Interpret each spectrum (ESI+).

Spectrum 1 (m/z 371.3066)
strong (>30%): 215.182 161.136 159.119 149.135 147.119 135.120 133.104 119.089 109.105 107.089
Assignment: Low-mass fragments fit 149.135 C11H17+. Formula: undetermined. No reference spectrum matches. Eluted at 7.1 min.

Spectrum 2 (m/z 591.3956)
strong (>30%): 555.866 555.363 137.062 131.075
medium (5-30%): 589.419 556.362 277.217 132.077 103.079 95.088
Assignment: Ion formula probably C34H55O8+. This scan alone may not settle the call. Eluted at 7.2 min.

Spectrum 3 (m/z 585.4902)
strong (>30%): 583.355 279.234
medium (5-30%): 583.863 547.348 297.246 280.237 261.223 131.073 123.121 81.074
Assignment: Ion formula probably C38H65O4+. Another ion of the same compound would help confirm this. Eluted at 7.5 min.
Assigned peaks: 261.223 = C18H29O+; 279.234 = C18H31O2+; 297.246 = C18H33O3+

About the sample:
Organism or sample type: Mus musculus
MS platform: impact
Material: feces
Treatment: Trypanosoma cruzi infection (CL+Luc)
Extract: 50% methanol
Infection phase: pre
Latitude and longitude as deposited: 32.84 N, 117.26 W
Health: Chagas disease (infected)
Time: day 0 post-infection
Method: LC-MS C18 positive ESI, maXis Impact
Keywords: Chagas, fecal, Trypanosoma cruzi
